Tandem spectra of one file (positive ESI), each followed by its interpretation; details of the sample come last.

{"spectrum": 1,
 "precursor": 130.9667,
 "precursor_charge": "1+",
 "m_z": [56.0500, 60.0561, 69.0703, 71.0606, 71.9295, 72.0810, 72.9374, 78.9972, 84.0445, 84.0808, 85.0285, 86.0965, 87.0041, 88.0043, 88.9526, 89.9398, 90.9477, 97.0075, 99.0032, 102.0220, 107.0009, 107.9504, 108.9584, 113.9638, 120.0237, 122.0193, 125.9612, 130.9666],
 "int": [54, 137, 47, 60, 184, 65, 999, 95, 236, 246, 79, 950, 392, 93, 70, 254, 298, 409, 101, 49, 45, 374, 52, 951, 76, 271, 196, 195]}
Likely iron adduct ion: FeC2H5NO2+. (p = 0.97). tR 40 s.

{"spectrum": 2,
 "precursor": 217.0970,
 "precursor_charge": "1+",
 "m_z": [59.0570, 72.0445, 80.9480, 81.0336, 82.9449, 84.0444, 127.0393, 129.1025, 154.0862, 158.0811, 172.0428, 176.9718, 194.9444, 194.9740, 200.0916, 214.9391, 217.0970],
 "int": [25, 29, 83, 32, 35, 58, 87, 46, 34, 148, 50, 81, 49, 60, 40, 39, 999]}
Fragments with one fitting formula: 129.1025 C6H13N2O+, 84.0444 C4H6NO+, 81.0336 C5H5O+, 72.0445 C3H6NO+. tR 39 s.

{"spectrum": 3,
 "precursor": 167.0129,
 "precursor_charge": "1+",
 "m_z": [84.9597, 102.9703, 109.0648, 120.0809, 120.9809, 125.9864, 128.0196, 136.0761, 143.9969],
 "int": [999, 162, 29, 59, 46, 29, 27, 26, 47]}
Reads as inorganic or metal-containing ion. (p = 0.80). tR 35 s.

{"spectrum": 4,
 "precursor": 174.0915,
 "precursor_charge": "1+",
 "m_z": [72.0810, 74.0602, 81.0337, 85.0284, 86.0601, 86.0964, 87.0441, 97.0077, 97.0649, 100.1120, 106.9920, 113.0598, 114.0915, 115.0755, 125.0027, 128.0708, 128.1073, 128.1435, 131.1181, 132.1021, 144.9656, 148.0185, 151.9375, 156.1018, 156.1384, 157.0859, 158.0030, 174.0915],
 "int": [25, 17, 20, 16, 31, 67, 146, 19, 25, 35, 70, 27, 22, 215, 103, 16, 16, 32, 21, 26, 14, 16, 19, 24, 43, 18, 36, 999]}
Tentative composition C11H12NO+. A better scan would help confirm this. tR 37 s.

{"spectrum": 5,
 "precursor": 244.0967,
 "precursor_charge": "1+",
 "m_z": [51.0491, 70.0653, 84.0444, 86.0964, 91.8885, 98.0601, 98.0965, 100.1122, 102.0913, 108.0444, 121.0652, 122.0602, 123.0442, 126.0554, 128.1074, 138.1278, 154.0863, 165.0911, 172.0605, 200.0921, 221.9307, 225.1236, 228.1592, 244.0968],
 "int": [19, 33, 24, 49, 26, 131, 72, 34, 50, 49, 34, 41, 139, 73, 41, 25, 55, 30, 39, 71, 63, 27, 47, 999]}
Tentative composition C14H14NO3+. tR 39 s.

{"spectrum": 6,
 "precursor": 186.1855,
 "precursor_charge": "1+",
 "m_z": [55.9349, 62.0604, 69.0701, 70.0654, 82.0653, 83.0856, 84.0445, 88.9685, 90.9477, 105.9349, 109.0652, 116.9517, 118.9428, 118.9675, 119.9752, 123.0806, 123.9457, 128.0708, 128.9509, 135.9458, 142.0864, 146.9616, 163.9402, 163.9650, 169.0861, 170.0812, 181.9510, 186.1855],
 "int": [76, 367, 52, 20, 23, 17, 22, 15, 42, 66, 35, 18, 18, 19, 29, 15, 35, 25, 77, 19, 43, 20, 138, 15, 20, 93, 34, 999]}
Fragments with one fitting formula: 70.0654 C4H8N+, 69.0701 C5H9+, 62.0604 C2H8NO+. tR 35 s.

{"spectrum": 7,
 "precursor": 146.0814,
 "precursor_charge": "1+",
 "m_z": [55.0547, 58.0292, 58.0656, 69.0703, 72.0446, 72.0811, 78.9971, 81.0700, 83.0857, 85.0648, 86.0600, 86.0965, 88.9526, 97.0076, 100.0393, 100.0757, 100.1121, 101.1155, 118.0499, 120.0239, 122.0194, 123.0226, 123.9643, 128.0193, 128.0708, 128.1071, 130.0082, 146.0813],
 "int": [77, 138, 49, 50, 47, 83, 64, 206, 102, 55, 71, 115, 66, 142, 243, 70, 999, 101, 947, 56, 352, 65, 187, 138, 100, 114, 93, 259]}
Ion C6H12NO3+, likely [M+H]+ of C6H11NO3; structure open. tR 38 s.

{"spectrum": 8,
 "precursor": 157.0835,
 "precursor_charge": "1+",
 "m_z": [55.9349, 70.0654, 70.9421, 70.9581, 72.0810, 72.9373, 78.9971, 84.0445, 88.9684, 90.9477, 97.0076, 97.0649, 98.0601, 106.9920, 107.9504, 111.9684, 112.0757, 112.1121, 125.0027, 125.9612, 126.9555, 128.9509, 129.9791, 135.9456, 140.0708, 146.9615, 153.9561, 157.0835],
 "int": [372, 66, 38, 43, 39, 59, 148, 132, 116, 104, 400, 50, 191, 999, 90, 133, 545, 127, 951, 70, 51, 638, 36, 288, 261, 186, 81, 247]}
Ion formula C6H14NaO3+; adduct and structure open. Another ion of the same compound would help confirm this. Some main peaks are unassigned, so the spectrum may be mixed. tR 34 s.

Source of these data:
Species: Homo sapiens
Mass spectrometer: Q Exactive
Clinical group: schizophrenia
Material: stool
Method: positive mode, Q Exactive
Data set: Schizophrenia and aging study
Tags: Metabolomics, Stool, LC/MS
